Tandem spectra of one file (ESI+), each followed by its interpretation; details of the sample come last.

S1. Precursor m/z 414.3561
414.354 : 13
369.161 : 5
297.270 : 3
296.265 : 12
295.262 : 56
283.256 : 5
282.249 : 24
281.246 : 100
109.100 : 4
Tentative composition C24H48NO4+. (p = 0.66). Retention 8.1 min.
Chance of each structure for C24H48NO4 [M]+: 0.13 2-(3-acetyloxyheptadecanoyloxy)ethyl-trimethylazanium, CCCCCCCCCCCCCCC(CC(=O)OCC[N+](C)(C)C)OC(C)=O; 0.05 CCCCCCCCCCCCCC(CC(=O)OCC[N+](C)(C)C)OC(=O)CC; 0.82 none of these
Peak assignments: 414.354: C24H48NO4+ (precursor); 295.262: C19H35O2+; 281.246: C18H33O2+; 109.100: C8H13+

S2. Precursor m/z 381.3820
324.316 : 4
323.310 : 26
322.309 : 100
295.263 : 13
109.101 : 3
Ion C24H49N2O+, likely [M]+ of C24H49N2O; structure open. Class: Fatty Acyls. (p = 0.88). Retention 8.1 min.
Chance of each structure for C24H49N2O [M]+: 0.28 trimethyl-[3-[[(Z)-octadec-9-enoyl]amino]propyl]azanium, CCCCCCCCC=CCCCCCCCC(=O)NCCC[N+](C)(C)C; 0.72 none of these
Peak assignments: 322.309: C21H40NO+ (loss of C3H9N)

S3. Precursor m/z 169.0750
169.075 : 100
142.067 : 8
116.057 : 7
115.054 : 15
Tentatively Norharman, c1ccc2c(c1)[nH]c1cnccc12 (C11H8N2, [M+H]+). (p = 0.53). Retention 3.7 min.
Chance of each structure for C11H8N2 [M+H]+: 0.53 Norharman, c1ccc2c(c1)[nH]c1cnccc12; 0.04 5-Carboline, c1ccc2c(c1)[nH]c1ccncc12; 0.43 none of these
Peak assignments: 169.075: C11H9N2+ (precursor); 142.067: C10H8N+ (loss of HCN); 115.054: C9H7+ (loss of C2H2N2)

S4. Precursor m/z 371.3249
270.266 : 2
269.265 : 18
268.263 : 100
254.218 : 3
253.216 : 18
Tentative composition C21H43N2O3+. (p = 0.77). Retention 7.1 min.
Peak assignments: 268.263: C17H34NO+; 253.216: C16H29O2+

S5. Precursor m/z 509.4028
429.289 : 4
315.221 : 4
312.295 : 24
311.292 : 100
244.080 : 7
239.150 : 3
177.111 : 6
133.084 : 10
Tentative composition C27H57O8+. Another ion of the same compound would help confirm this. Some main peaks are unassigned, so the spectrum may be mixed. Retention 9.2 min.

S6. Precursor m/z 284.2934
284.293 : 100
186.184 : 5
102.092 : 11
Ion C18H38NO+, likely [M+H]+ of C18H37NO; structure open. This scan alone may not settle the call. (p = 0.88). Retention 10.4 min.
Chance of each structure for C18H37NO [M+H]+: 0.30 Dodecanamide, N-hexyl-, CCCCCCCCCCCC(=O)NCCCCCC; 0.14 N-tridecylpentanamide, CCCCCCCCCCCCCNC(=O)CCCC; 0.04 N-ethylpalmitamide, CCCCCCCCCCCCCCCC(=O)NCC; 0.52 none of these
Peak assignments: 284.293: C18H38NO+ (precursor); 186.184: C11H24NO+ (loss of C7H14); 102.092: C5H12NO+

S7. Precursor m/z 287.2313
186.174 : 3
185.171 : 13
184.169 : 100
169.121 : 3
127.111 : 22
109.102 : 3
Likely carboxymethyl-dimethyl-[3-(octanoylamino)propyl]azanium, CCCCCCCC(=O)NCCC[N+](C)(C)CC(=O)[O-] (C15H30N2O3, [M+H]+). (p = 0.82). Retention 4.6 min.
Chance of each structure for C15H30N2O3 [M+H]+: 0.82 carboxymethyl-dimethyl-[3-(octanoylamino)propyl]azanium, CCCCCCCC(=O)NCCC[N+](C)(C)CC(=O)[O-]; 0.18 none of these
Peak assignments: 184.169: C11H22NO+ from *CCCNC(=O)CCCCCCC; 127.111: C8H15O+ from *C(=O)CCCCCCC

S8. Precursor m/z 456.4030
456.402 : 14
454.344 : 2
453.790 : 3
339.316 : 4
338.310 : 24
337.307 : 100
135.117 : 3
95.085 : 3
Formula candidates: C27H54NO4+ (score 0.58, explains 70%). Retention 9.0 min.

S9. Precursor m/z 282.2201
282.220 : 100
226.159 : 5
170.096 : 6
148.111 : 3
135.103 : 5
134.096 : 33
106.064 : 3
Tentatively N-phenyl-4-(2,4,4-trimethylpentan-2-yl)aniline, CC(C)(C)CC(C)(C)c1ccc(Nc2ccccc2)cc1 (C20H27N, [M+H]+). Class: Benzene and substituted derivatives. (p = 0.54). Retention 10.0 min.
Chance of each structure for C20H27N [M+H]+: 0.54 N-phenyl-4-(2,4,4-trimethylpentan-2-yl)aniline, CC(C)(C)CC(C)(C)c1ccc(Nc2ccccc2)cc1; 0.10 DBDPA, CC(C)(C)c1ccc(Nc2ccc(C(C)(C)C)cc2)cc1; 0.06 4-(2-methylheptan-2-yl)-N-phenylaniline, CCCCCC(C)(C)c1ccc(Nc2ccccc2)cc1; 0.30 none of these
Peak assignments: 282.220: C20H28N+ (precursor); 226.159: C16H20N+ (loss of C4H8); 170.096: C12H12N+; 148.111: C10H14N+; 134.096: C9H12N+; 106.064: C7H8N+

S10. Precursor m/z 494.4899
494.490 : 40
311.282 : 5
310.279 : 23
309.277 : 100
Ion C32H64NO2+, likely [M]+ of C32H64NO2; structure open. Class: Fatty Acyls. (p = 0.84). Retention 11.1 min.
Chance of each structure for C32H64NO2 [M]+: 0.14 CCCCCCCCC=CCCCCCCCC(=O)OCC[N+](C)(C)CCCCCCCCCC (in silico); 0.86 none of these
Peak assignments: 494.490: C32H64NO2+ (precursor); 309.277: C20H37O2+

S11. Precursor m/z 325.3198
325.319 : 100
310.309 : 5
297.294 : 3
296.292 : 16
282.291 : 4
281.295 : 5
Ion C20H41N2O+, likely [M+H]+ of C20H40N2O; structure open. (p = 0.82). Retention 7.9 min.
Chance of each structure for C20H40N2O [M+H]+: 0.44 2-(2-pentadecyl-4,5-dihydroimidazol-1-yl)ethanol, CCCCCCCCCCCCCCCC1=NCCN1CCO; 0.56 none of these
Peak assignments: 325.319: C20H41N2O+ (precursor); 296.292: C19H38NO+ (loss of CH3N); 281.295: C18H37N2+ (loss of C2H4O)

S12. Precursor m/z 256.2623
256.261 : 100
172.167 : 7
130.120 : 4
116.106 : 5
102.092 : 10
Ion C16H34NO+, likely [M+H]+ of C16H33NO; structure open. Class: Fatty Acyls. (p = 0.93). Retention 9.5 min.
Chance of each structure for C16H33NO [M+H]+: 0.30 N-hexyldecanamide, CCCCCCCCCC(=O)NCCCCCC; 0.19 N-undecylpentanamide, CCCCCCCCCCCNC(=O)CCCC; 0.09 N-(9-methyldecyl)pentanamide, CCCCC(=O)NCCCCCCCCC(C)C; 0.42 none of these
Peak assignments: 256.261: C16H34NO+ (precursor); 116.106: C6H14NO+; 102.092: C5H12NO+

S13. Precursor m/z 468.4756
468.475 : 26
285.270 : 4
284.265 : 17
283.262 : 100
Ion C30H62NO2+, likely [M]+ of C30H62NO2; structure open. Class: Fatty Acyls. (p = 0.83). Retention 11.0 min.
Chance of each structure for C30H62NO2 [M]+: 0.12 CCCCCCCCCCCCCCCC(=O)OCC[N+](C)(C)CCCCCCCCCC (in silico); 0.11 tributyl(2-hexadecanoyloxyethyl)azanium, CCCCCCCCCCCCCCCC(=O)OCC[N+](CCCC)(CCCC)CCCC; 0.77 none of these
Peak assignments: 468.475: C30H62NO2+ (precursor); 283.262: C18H35O2+

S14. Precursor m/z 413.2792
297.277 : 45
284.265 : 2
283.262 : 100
Formula candidates: C23H42O4P+ (score 0.72, explains 95%); C25H37N2O3+ (score 0.28, explains 82%). The first would be C23H41O4P as [M+H]+. Retention 8.6 min.

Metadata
Species named by the depositors: Homo sapiens
Instrument: maXis
Sample: health: asthma; material: child mattress dust
Dataset: Mattress Dust
Repository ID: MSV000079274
